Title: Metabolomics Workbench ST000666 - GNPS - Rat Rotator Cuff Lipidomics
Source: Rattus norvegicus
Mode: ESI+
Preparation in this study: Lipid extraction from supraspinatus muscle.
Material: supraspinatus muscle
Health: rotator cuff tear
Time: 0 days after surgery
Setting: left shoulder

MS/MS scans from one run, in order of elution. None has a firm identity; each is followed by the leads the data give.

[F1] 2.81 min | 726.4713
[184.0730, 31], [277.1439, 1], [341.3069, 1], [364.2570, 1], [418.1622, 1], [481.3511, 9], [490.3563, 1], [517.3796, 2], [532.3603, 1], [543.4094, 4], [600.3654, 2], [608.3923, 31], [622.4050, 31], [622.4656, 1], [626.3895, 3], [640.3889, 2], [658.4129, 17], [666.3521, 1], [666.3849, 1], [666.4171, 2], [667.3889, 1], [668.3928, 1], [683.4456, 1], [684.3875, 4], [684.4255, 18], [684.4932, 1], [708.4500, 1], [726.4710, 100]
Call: Tentative formulas, best first: C46H64NO6+ (84% of fragment height). Neutral losses: C3H6 to 684.4255, C5H8 to 658.4129.

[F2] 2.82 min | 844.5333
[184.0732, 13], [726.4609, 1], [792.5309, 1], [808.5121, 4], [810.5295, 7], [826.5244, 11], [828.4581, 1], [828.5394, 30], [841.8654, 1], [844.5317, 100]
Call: Neutral losses: H2O to 826.5244, 2 H2O to 808.5121.

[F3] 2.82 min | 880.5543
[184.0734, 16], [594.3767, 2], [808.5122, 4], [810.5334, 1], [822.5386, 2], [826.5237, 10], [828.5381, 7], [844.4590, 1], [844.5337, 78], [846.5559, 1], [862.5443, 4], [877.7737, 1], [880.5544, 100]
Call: Neutral losses: 2 H2O to 844.5337, 3 H2O to 826.5237.

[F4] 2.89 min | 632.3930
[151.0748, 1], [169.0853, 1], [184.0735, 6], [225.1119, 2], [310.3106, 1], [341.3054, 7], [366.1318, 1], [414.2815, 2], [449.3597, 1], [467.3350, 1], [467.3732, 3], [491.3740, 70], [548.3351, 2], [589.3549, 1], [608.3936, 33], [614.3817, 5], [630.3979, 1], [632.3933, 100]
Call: Tentative formulas, best first: C39H54NO6+ (95% of fragment height). Assuming C39H54NO6+: peaks explained: 614.3817 C39H52NO5+, 341.3054 C21H41O3+.

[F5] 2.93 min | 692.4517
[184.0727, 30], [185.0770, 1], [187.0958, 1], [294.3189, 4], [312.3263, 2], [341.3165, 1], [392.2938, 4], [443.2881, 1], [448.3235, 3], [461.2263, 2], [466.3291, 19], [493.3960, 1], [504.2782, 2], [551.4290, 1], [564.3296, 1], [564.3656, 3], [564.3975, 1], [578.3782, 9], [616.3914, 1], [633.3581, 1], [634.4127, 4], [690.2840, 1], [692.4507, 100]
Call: Tentative formulas, best first: C42H62NO7+ (78% of fragment height).

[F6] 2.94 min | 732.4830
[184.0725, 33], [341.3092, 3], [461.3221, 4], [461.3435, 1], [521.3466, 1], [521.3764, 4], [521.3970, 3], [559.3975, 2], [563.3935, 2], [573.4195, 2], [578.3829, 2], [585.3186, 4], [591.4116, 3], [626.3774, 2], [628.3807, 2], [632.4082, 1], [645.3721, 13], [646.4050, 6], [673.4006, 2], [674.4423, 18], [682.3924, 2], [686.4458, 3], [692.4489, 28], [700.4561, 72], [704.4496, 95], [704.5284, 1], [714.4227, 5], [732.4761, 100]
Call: Tentative formulas, best first: C45H66NO7+ (80% of fragment height). Neutral losses: CH4O to 700.4561.

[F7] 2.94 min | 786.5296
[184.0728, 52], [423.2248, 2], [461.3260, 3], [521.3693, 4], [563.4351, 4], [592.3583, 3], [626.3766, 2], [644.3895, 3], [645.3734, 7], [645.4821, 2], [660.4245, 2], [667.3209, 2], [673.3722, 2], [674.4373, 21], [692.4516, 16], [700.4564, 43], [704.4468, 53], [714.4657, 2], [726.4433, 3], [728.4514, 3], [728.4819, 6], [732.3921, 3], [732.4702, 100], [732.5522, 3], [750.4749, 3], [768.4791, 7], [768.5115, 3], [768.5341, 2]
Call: A weak lead: PC 34:4;O2, C42H76NO10P, [M+H]+. This scan alone may not settle the call.
Peaks:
- 732.4702: C42H69O8P+•
- 704.4468: C36H67NO10P+ (loss of C6H10)
- 700.4564: C37H67NO9P+ (loss of C5H10O)
- 692.4516: C35H67NO10P+ (loss of C7H10)
- 674.4373: C35H65NO9P+
- 645.3734: C33H58O10P+

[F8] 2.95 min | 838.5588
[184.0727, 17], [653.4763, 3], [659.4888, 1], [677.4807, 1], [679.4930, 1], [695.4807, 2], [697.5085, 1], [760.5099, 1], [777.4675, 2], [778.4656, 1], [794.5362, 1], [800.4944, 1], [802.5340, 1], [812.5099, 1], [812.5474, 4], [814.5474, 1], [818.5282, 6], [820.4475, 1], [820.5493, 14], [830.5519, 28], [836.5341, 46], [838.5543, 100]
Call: Tentative composition C46H81NO10P+.

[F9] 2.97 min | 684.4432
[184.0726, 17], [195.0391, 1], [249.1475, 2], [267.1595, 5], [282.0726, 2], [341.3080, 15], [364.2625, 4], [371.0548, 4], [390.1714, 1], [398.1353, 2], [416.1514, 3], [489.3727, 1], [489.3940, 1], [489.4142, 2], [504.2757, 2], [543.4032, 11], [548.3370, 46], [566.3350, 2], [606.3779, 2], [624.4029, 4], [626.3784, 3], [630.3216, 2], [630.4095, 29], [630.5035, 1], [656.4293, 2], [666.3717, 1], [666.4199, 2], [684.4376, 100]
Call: Tentative formulas, best first: C38H63NNaO8+ (91% of fragment height).

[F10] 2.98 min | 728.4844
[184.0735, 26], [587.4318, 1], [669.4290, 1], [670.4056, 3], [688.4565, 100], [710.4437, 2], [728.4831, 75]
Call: Probably PS O-33:4, C39H70NO9P, as [M+H]+.
Peaks:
- 728.4831: C39H71NO9P+ (precursor)
- 688.4565: C36H67NO9P+ (loss of C3H4)

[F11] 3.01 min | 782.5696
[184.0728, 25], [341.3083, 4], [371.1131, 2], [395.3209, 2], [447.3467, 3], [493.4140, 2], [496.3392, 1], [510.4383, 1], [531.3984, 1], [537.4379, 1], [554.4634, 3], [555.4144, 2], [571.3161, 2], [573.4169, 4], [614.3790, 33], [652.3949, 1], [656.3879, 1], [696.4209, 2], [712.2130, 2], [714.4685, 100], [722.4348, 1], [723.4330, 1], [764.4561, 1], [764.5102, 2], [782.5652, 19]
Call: Tentative composition C44H81NO8P+.

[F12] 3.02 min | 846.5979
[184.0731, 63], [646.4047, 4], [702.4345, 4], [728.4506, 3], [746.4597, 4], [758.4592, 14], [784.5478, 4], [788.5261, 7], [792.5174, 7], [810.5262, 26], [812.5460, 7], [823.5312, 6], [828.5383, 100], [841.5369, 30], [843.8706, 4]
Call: Tentative composition C49H85NO8P+.

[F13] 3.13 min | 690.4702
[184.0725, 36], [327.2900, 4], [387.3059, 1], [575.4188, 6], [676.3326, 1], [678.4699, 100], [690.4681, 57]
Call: A weak lead: PS O-30:2, C36H68NO9P, [M+H]+.

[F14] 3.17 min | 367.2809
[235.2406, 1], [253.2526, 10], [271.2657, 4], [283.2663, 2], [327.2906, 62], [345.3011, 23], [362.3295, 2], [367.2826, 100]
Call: Tentative composition C20H40NaO4+.
Peaks:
- 367.2826: C20H40NaO4+ (precursor)
- 327.2906: C20H39O3+ (loss of HNaO)
- 253.2526: C17H33O+

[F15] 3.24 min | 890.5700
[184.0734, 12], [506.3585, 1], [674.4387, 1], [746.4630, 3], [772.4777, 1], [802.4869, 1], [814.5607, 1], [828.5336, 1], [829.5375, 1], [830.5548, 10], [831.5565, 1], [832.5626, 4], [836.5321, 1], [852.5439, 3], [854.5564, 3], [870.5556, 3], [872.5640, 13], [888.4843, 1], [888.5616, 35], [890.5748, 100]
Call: Neutral losses: H2O to 872.5640, C2H4O2 to 830.5548.

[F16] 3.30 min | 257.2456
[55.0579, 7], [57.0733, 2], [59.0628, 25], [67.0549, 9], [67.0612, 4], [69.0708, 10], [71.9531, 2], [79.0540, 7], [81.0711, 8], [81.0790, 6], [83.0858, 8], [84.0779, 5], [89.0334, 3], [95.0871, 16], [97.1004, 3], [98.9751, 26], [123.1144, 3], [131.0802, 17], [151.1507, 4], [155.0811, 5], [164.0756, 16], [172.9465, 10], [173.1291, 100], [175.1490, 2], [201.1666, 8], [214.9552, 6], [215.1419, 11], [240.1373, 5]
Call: Not annotated.

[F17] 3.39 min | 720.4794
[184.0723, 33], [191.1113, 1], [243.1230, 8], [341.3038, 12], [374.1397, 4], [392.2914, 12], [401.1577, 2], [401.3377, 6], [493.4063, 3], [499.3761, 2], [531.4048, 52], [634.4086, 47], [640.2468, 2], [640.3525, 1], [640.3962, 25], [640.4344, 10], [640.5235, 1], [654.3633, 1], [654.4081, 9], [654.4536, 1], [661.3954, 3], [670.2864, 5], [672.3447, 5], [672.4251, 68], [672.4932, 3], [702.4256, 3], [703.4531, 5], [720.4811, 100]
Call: Tentative formulas, best first: C37H71NO10P+ (83% of fragment height); C39H66N3O9+ (91% of fragment height). Assuming C37H71NO10P+: fragments: 703.4531 C37H68O10P+, 672.4251 C35H63NO9P+, 640.4344 C35H63NO7P+, 640.3962 C34H59NO8P+, 634.4086 C32H61NO9P+, 392.2914 C20H43NO4P+, 341.3038 C21H41O3+, 243.1230 C12H19O5+.

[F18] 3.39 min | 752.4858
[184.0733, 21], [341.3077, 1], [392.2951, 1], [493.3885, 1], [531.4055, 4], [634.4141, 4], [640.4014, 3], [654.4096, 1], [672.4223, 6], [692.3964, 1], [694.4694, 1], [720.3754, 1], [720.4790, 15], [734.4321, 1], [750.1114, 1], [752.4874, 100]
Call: Tentative formulas, best first: C48H66NO6+ (82% of fragment height).

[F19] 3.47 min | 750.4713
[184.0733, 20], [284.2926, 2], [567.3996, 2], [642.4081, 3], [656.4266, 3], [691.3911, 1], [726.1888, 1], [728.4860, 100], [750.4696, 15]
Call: Tentative composition C39H70NNaO9P+. This ion alone may not settle the call. Some main peaks are unassigned, so the spectrum may be mixed.
